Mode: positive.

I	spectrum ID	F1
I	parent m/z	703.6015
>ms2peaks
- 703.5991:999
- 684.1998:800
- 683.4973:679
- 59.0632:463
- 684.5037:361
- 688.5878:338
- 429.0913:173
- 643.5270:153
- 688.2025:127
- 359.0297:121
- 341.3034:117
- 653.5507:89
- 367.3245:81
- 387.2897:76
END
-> Ion formula probably C43H79N2O5+. This ion alone may not settle the call. Some main peaks are unassigned, so the spectrum may be mixed. Eluted at 8.1 min.

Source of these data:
Sample origin: Mus musculus
Sample metadata: time: 1 year old; material: retinal tissue; genotype: wild type
Dataset: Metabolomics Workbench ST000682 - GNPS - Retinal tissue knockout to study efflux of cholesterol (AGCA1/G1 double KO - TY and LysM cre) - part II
